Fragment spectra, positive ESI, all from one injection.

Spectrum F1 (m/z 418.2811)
60.081; 18 / 67.055; 6 [C5H7+] / 71.050; 16 [C4H7O+] / 71.086; 7 [C5H11+] / 76.022; 8 / 81.070; 10 [C6H9+] / 85.029; 50 [C4H5O2+] / 87.044; 5 [C4H7O2+] / 93.070; 6 [C7H9+] / 95.086; 13 [C7H11+] / 99.044; 5 [C5H7O2+] / 99.081; 10 [C6H11O+] / 109.101; 5 [C8H13+] / 113.096; 7 [C7H13O+] / 116.017; 5 / 119.086; 8 [C9H11+] / 125.096; 6 [C8H13O+] / 133.101; 7 [C10H13+] / 135.117; 5 [C10H15+] / 144.012; 5 / 144.102; 6 / 161.133; 7 [C12H17+] / 162.022; 21 / 165.091; 9 [C10H13O2+] / 175.149; 5 [C13H19+] / 179.049; 15 [C13H7O+] / 180.102; 21 [C10H14NO2+] / 189.092; 5 [C12H13O2+] / 189.112; 5 [C9H17O4+] / 197.154; 9 [C12H21O2+] / 207.102; 8 [C12H15O3+] / 213.076; 6 [C10H13O5+] / 221.154; 8 [C14H21O2+] / 223.170; 8 [C14H23O2+] / 225.112; 7 [C12H17O4+] / 418.282; 100 [precursor]
Identity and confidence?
Best ion formula, uncertain: C21H40NO7+. This scan alone may not settle the call. Estimated probability 0.73. It comes off at 170 s.

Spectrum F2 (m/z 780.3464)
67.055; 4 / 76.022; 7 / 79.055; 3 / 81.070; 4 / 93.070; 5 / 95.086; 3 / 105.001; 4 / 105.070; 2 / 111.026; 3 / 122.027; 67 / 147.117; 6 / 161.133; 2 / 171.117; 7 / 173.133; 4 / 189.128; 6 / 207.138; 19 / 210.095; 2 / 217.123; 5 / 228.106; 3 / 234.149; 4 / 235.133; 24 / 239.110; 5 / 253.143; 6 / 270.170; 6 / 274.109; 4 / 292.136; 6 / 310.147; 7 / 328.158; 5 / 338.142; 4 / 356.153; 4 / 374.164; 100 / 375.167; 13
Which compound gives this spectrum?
Small ions: 171.117 C13H15+, 147.117 C11H15+, 93.070 C7H9+. No formula scored well. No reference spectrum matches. It comes off at 170 s.

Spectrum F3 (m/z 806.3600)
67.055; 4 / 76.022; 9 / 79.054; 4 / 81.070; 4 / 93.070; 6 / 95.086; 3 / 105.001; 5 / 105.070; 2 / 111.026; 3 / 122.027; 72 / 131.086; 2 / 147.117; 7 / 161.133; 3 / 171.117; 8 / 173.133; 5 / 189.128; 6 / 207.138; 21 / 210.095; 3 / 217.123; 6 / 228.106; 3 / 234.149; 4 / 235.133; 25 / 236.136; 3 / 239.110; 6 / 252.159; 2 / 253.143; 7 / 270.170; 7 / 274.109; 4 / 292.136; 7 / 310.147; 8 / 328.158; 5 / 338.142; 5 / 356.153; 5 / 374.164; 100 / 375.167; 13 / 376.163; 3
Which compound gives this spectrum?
Small ions: 171.117 C13H15+, 147.117 C11H15+, 93.070 C7H9+. No formula scored well. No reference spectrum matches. It comes off at 170 s.

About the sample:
Organism or sample type: Homo sapiens
Mass spectrometer: Q Exactive
Sample: method: C18 positive ESI, Q Exactive; clinical group: healthy; material: urine; extract: methanol
Dataset: Amerindians UrbanizationGradient
